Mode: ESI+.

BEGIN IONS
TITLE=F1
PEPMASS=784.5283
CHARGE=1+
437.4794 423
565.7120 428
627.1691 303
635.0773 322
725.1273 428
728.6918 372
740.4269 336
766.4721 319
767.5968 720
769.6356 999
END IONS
Ion formula probably C48H70N3O6+. Another ion of the same compound would help confirm this. It comes off at 14.2 min.

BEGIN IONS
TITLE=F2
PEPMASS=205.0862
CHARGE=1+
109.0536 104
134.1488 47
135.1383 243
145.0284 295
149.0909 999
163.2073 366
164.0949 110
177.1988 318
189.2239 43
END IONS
Ion formula probably C12H13O3+. This scan alone may not settle the call. Much of the strong signal is not assigned to this ion. It comes off at 14.5 min.

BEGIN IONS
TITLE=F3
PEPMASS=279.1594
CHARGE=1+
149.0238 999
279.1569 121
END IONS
Ion C16H23O4+, likely [M+H]+ of C16H22O4; structure open. Class: Benzene and substituted derivatives. It comes off at 15.6 min.
Ranked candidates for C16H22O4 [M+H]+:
- Dibutyl phthalate, CCCCOC(=O)c1ccccc1C(=O)OCCCC (0.30)
- Octyl hydrogen phthalate, CCCCCCCCOC(=O)c1ccccc1C(=O)O (0.07)
- Diisobutyl phthalate, CC(C)COC(=O)c1ccccc1C(=O)OCC(C)C (0.06)
- not listed (0.57)
Peak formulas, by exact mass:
- 279.1569 = C16H23O4+ (precursor)
- 149.0238 = C8H5O3+

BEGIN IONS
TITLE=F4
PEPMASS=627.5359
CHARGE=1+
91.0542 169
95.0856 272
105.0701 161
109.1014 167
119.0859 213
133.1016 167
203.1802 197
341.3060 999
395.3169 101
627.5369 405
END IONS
Ion formula probably C41H71O4+. It comes off at 16.7 min.
Peak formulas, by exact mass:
- 627.5369 = C41H71O4+ (precursor)
- 395.3169 = C24H43O4+
- 341.3060 = C21H41O3+
- 203.1802 = C15H23+
- 133.1016 = C10H13+
- 119.0859 = C9H11+
- 109.1014 = C8H13+
- 105.0701 = C8H9+
- 95.0856 = C7H11+
- 91.0542 = C7H7+

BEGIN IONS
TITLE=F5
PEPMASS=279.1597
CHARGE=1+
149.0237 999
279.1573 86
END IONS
Ion C16H23O4+, likely [M+H]+ of C16H22O4; structure open. It comes off at 16.0 min.
Ranked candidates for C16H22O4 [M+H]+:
- Dibutyl phthalate, CCCCOC(=O)c1ccccc1C(=O)OCCCC (0.30)
- Diisobutyl phthalate, CC(C)COC(=O)c1ccccc1C(=O)OCC(C)C (0.07)
- Octyl hydrogen phthalate, CCCCCCCCOC(=O)c1ccccc1C(=O)O (0.06)
- not listed (0.57)
Peak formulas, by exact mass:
- 279.1573 = C16H23O4+ (precursor)
- 149.0237 = C8H5O3+

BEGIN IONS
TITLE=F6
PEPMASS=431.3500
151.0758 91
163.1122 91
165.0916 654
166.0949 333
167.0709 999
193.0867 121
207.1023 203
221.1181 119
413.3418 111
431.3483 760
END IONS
Formula candidates: C23H47N2O5+ (score 0.67, explains 95%). If right, neutral C23H46N2O5, [M+H]+. If C23H47N2O5+: assigned ions: 221.1181 C13H17O3+, 207.1023 C12H15O3+, 193.0867 C11H13O3+, 167.0709 C9H11O3+, 165.0916 C10H13O2+, 163.1122 C11H15O+, 151.0758 C9H11O2+. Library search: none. It comes off at 15.7 min.

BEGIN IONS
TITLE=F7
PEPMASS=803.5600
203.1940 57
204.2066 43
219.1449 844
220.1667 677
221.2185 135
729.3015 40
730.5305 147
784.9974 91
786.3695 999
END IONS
Ion formula probably C48H73N4O6+. What was isolated is the M+2 isotope of that ion. It comes off at 14.4 min.

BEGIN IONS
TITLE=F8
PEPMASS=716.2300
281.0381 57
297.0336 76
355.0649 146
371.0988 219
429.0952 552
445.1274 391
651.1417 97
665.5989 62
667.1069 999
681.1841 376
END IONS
Likely siloxane background ion. This scan alone may not settle the call. It comes off at 15.1 min.

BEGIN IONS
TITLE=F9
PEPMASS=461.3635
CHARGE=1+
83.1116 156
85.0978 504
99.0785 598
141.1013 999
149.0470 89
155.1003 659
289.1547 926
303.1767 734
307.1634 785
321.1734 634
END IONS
Ion formula probably C29H49O4+. This scan alone may not settle the call. Much of the strong signal is not assigned to this ion. It comes off at 15.8 min.

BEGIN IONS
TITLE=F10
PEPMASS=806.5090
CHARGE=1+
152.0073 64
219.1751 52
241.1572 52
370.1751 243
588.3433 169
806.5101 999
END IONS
Tentatively CC(C)Cc1cc(Cn2c(=O)n(Cc3cc(CC(C)C)c(O)c(C(C)(C)C)c3)c(=O)n(Cc3cc(CC(C)C)c(O)c(C(C)(C)C)c3)c2=O)cc(C(C)(C)C)c1O or a related isomer (C48H69N3O6, [M+Na]+). It comes off at 14.2 min.
Ranked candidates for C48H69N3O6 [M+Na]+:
- Irganox 3114, CC(C)(C)c1cc(Cn2c(=O)n(Cc3cc(C(C)(C)C)c(O)c(C(C)(C)C)c3)c(=O)n(Cc3cc(C(C)(C)C)c(O)c(C(C)(C)C)c3)c2=O)cc(C(C)(C)C)c1O (0.30)
- CC(C)Cc1cc(Cn2c(=O)n(Cc3cc(CC(C)C)c(O)c(C(C)(C)C)c3)c(=O)n(Cc3cc(CC(C)C)c(O)c(C(C)(C)C)c3)c2=O)cc(C(C)(C)C)c1O (0.03)
- not listed (0.67)
Peak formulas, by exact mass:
- 806.5101 = C48H69N3NaO6+ (precursor)
- 370.1751 = C18H25N3NaO4+
- 241.1572 = C15H22NaO+
- 219.1751 = C15H23O+
- 152.0073 = C3H3N3NaO3+

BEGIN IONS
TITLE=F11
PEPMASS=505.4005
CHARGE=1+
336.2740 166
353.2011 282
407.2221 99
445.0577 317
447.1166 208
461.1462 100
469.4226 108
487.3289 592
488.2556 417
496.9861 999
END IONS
Ion formula probably C30H53N2O4+. This scan alone may not settle the call. Much of the strong signal is not assigned to this ion. It comes off at 14.7 min.

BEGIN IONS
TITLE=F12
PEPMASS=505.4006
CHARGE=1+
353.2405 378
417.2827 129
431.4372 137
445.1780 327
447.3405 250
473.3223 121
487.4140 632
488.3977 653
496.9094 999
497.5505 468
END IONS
Ion formula probably C30H53N2O4+. This scan alone may not settle the call. It comes off at 16.8 min.

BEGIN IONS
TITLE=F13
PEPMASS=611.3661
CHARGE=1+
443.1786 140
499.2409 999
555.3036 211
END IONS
Ion formula probably C40H52O3P+. It comes off at 15.6 min.
Ranked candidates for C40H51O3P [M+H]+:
- CC(C)(C)c1ccc(OP(Oc2ccc(-c3ccccc3)cc2)Oc2ccc(C(C)(C)C)cc2C(C)(C)C)c(C(C)(C)C)c1 (in silico) (0.10)
- not listed (0.90)
Peak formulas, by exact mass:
- 555.3036 = C36H44O3P+ (C4H8 lost)
- 499.2409 = C32H36O3P+
- 443.1786 = C28H28O3P+

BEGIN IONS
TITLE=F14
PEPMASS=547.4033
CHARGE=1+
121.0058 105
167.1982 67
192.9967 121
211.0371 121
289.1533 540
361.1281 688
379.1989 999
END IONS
Ion formula probably C30H59O6S+. This scan alone may not settle the call. Much of the strong signal is not assigned to this ion. It comes off at 16.7 min.

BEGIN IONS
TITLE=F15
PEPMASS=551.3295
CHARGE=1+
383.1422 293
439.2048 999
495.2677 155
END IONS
[M+H]+ of C34H47O4P; best candidate, uncertain: bis(2,4-ditert-butylphenyl) phenyl phosphate, CC(C)(C)c1ccc(OP(=O)(Oc2ccccc2)Oc2ccc(C(C)(C)C)cc2C(C)(C)C)c(C(C)(C)C)c1. It comes off at 15.0 min.
Ranked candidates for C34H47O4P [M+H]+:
- bis(2,4-ditert-butylphenyl) phenyl phosphate, CC(C)(C)c1ccc(OP(=O)(Oc2ccccc2)Oc2ccc(C(C)(C)C)cc2C(C)(C)C)c(C(C)(C)C)c1 (0.55)
- not listed (0.45)
Peak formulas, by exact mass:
- 495.2677 = C30H40O4P+ (C4H8 lost)
- 439.2048 = C26H32O4P+
- 383.1422 = C22H24O4P+

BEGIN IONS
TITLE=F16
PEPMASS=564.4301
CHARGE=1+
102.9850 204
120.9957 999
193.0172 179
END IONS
Ion C30H62NO6S+, likely [M+NH4]+ of C30H58O6S; structure open. It comes off at 16.6 min.
Ranked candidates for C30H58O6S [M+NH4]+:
- Propanoic acid, 3,3'-sulfonylbis-, didodecyl ester, CCCCCCCCCCCCOC(=O)CCS(=O)(=O)CCC(=O)OCCCCCCCCCCCC (0.46)
- not listed (0.54)
Peak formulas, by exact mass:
- 193.0172 = C6H9O5S+
- 120.9957 = C3H5O3S+
- 102.9850 = C3H3O2S+

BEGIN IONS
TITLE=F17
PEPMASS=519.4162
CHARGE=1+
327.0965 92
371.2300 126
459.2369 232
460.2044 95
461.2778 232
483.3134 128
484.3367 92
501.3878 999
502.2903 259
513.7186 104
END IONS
Ion formula probably C31H55N2O4+. This scan alone may not settle the call. It comes off at 16.1 min.

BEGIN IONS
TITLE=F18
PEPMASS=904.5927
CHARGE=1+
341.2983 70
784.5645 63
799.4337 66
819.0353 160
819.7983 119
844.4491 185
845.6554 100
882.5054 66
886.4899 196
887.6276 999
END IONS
Ion formula probably C47H87NO13P+. Much of the strong signal is not assigned to this ion. It comes off at 16.9 min.

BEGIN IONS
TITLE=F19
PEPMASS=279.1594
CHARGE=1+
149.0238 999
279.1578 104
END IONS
Tentatively Dibutyl phthalate, CCCCOC(=O)c1ccccc1C(=O)OCCCC or a related isomer (C16H22O4, [M+H]+). It comes off at 14.5 min.
Ranked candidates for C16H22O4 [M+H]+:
- Dibutyl phthalate, CCCCOC(=O)c1ccccc1C(=O)OCCCC (0.51)
- Diisobutyl phthalate, CC(C)COC(=O)c1ccccc1C(=O)OCC(C)C (0.07)
- MEHP, CCCCC(CC)COC(=O)c1ccccc1C(=O)O (0.05)
- not listed (0.37)
Peak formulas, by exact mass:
- 279.1578 = C16H23O4+ (precursor)
- 149.0238 = C8H5O3+

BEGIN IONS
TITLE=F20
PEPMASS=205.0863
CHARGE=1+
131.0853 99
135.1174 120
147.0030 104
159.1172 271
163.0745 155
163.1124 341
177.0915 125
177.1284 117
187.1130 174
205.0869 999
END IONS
Ion formula probably C12H13O3+. This scan alone may not settle the call. It comes off at 15.3 min.

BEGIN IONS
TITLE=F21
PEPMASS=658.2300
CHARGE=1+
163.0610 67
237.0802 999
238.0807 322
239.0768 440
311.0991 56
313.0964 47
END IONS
Formula candidates: C37H40NO6S2+ (score 0.40, explains 100%). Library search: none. It comes off at 16.5 min.

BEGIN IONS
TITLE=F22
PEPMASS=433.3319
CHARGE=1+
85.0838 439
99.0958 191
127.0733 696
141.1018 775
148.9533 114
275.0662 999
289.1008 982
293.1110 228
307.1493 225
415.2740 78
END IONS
Ion formula probably C27H45O4+. This scan alone may not settle the call. Much of the strong signal is not assigned to this ion. It comes off at 14.5 min.

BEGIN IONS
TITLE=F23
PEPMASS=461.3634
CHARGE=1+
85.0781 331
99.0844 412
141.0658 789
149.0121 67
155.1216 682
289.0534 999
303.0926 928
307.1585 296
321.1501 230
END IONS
The ion is C29H49O4+. This scan alone may not settle the call. Much of the strong signal is not assigned to this ion. It comes off at 16.5 min.

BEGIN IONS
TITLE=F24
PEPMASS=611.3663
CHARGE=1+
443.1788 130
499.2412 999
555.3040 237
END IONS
Ion formula probably C40H52O3P+. Class: Benzene and substituted derivatives. It comes off at 16.3 min.
Ranked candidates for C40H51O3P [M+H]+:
- CC(C)(C)c1ccc(OP(Oc2ccc(-c3ccccc3)cc2)Oc2ccc(C(C)(C)C)cc2C(C)(C)C)c(C(C)(C)C)c1 (in silico) (0.10)
- not listed (0.90)
Peak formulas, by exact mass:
- 555.3040 = C36H44O3P+ (C4H8 lost)
- 499.2412 = C32H36O3P+
- 443.1788 = C28H28O3P+

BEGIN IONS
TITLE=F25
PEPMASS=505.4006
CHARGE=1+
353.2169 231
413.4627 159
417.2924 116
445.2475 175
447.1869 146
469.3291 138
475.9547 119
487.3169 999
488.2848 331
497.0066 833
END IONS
Ion formula probably C30H53N2O4+. This scan alone may not settle the call. Much of the strong signal is not assigned to this ion. It comes off at 15.6 min.

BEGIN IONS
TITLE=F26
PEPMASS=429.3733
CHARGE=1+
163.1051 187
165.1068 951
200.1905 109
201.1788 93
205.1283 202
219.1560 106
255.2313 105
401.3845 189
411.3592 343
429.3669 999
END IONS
Ion formula probably C29H49O2+. It comes off at 15.9 min.

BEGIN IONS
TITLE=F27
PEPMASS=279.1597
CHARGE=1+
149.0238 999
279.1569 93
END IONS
Tentatively Dibutyl phthalate, CCCCOC(=O)c1ccccc1C(=O)OCCCC or a related isomer (C16H22O4, [M+H]+). It comes off at 15.2 min.
Ranked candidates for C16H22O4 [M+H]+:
- Dibutyl phthalate, CCCCOC(=O)c1ccccc1C(=O)OCCCC (0.52)
- Diisobutyl phthalate, CC(C)COC(=O)c1ccccc1C(=O)OCC(C)C (0.07)
- MEHP, CCCCC(CC)COC(=O)c1ccccc1C(=O)O (0.05)
- not listed (0.36)
Peak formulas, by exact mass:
- 279.1569 = C16H23O4+ (precursor)
- 149.0238 = C8H5O3+

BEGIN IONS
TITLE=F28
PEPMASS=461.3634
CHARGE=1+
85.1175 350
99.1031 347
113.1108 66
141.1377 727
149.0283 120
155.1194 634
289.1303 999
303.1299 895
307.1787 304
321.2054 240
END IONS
Ion formula probably C29H49O4+. This scan alone may not settle the call. Much of the strong signal is not assigned to this ion. It comes off at 17.0 min.

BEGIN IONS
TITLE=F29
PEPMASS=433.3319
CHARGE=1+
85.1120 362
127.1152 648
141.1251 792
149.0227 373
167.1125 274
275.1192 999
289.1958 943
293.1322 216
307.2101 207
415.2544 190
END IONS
Ion formula probably C27H45O4+. This scan alone may not settle the call. Much of the strong signal is not assigned to this ion. It comes off at 15.3 min.

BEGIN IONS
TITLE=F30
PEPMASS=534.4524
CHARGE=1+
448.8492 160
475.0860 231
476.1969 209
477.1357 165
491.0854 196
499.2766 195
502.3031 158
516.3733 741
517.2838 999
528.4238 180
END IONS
Ion formula probably C33H60NO4+. Much of the strong signal is not assigned to this ion. It comes off at 15.2 min.

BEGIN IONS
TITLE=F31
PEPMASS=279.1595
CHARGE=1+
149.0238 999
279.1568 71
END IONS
Tentatively Dibutyl phthalate, CCCCOC(=O)c1ccccc1C(=O)OCCCC or a related isomer (C16H22O4, [M+H]+). It comes off at 16.8 min.
Ranked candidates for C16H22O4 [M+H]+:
- Dibutyl phthalate, CCCCOC(=O)c1ccccc1C(=O)OCCCC (0.52)
- Diisobutyl phthalate, CC(C)COC(=O)c1ccccc1C(=O)OCC(C)C (0.07)
- MEHP, CCCCC(CC)COC(=O)c1ccccc1C(=O)O (0.05)
- not listed (0.36)
Peak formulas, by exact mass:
- 279.1568 = C16H23O4+ (precursor)
- 149.0238 = C8H5O3+

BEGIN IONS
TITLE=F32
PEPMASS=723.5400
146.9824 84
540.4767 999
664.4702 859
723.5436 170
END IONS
Tentatively the lipid SM 34:2;O2 (C39H77N2O6P, [M+Na]+). It comes off at 16.2 min.
Peak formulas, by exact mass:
- 723.5436 = C39H77N2NaO6P+ (precursor)
- 664.4702 = C36H68NNaO6P+ (C3H9N lost)
- 146.9824 = C2H5NaO4P+

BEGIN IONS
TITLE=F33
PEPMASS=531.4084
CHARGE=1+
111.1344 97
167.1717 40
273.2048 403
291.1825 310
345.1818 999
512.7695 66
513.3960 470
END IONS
Ion formula probably C30H59O5S+. This scan alone may not settle the call. Much of the strong signal is not assigned to this ion. It comes off at 16.4 min.

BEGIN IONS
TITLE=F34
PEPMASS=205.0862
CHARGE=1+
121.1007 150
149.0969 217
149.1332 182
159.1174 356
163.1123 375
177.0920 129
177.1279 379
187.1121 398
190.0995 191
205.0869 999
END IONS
Ion formula probably C12H13O3+. This scan alone may not settle the call. It comes off at 15.7 min.

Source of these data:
MS platform: LTQ Velos ETD
Run type: pooled QC
Method: LC-MS/MS lipidomics, positive mode
Dataset: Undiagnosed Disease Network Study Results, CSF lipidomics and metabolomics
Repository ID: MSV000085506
